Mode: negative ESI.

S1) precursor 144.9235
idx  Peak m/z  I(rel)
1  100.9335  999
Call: Likely inorganic or metal-containing ion. A better scan would help confirm this. RT 7.2 min. Collision energy 30.

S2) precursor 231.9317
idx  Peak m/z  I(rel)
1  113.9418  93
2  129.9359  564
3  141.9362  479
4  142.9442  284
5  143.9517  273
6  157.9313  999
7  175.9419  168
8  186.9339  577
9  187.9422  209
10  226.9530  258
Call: Likely inorganic or metal-containing ion. RT 7.2 min. Collision energy 30.

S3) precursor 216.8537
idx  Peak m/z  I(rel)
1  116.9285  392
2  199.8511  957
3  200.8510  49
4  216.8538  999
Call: Likely inorganic or metal-containing ion. RT 7.2 min. Collision energy 30.

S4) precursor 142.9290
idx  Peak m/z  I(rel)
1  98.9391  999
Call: Likely inorganic or metal-containing ion. A better scan would help confirm this. RT 7.2 min. Collision energy 30.

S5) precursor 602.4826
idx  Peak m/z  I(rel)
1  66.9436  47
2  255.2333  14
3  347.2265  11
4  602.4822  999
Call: Tentative composition C34H68NO5S-. RT 7.3 min. Collision energy 30.

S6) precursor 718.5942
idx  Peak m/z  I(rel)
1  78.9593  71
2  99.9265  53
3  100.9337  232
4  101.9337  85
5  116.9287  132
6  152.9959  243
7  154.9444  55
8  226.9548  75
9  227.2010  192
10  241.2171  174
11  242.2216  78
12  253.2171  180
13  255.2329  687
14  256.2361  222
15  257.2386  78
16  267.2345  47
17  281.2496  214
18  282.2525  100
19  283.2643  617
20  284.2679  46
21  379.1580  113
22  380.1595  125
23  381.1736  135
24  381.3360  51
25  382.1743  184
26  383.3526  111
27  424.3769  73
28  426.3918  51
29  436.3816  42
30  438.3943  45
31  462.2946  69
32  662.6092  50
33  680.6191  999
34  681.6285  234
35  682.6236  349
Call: A weak lead: Cer 42:1;O4, C42H83NO5, [M+Cl]-. What was isolated is the M+2 isotope of that ion. RT 7.2 min. Collision energy 30.

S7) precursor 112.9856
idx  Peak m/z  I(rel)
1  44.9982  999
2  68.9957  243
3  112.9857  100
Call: Tentative composition C2F3O2-. Much of the strong signal is not assigned to this ion. RT 7.3 min. Collision energy 30.

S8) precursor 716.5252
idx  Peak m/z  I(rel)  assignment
1  100.9338  45
2  116.9290  56
3  152.9959  205  C3H6O5P-
4  241.2180  48  C15H29O2-
5  255.2330  999  C16H31O2-
6  256.2358  61
7  281.2487  421  C18H33O2-
8  381.3354  103
9  383.3512  65
10  424.3795  68  C26H50NO3-
11  426.3954  75  C26H52NO3-
12  436.3802  44  C27H50NO3-
13  438.3955  44  C27H52NO3-
14  460.2849  78
15  669.6247  129
16  670.6269  58
17  680.6200  877
18  716.5211  298  C39H75NO8P- (precursor)
Call: C39H75NO8P-; most likely C39H76NO8P as [M-H]-. No structure assigned. Class: Glycerophospholipids. The spectrum may be mixed. RT 7.2 min. Collision energy 30.
Possible structures for C39H76NO8P [M-H]- (probability): LNAPE 16:0/N-18:1, CCCCCCCCC=CCCCCCCCC(=O)NCCOP(=O)(O)OCC(O)COC(=O)CCCCCCCCCCCCCCC 0.24; CCCCCCC=CCCCCCCCCCC(=O)OCC(O)COP(=O)(O)OCCNC(=O)CCCCCCCCCCCCCCC 0.03; not listed 0.73

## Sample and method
Organism: Lacticaseibacillus casei
MS platform: Thermo Orbitrap Exploris 120
Study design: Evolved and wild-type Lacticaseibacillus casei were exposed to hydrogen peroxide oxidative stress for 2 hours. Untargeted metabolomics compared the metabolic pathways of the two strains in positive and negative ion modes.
Run details: medium: MRS; method: negative ion mode, reversed phase; material: bacterial cells; time: 2 hours; treatment: hydrogen peroxide oxidative stress; genotype: wild type; dose: 1.5 mM
Data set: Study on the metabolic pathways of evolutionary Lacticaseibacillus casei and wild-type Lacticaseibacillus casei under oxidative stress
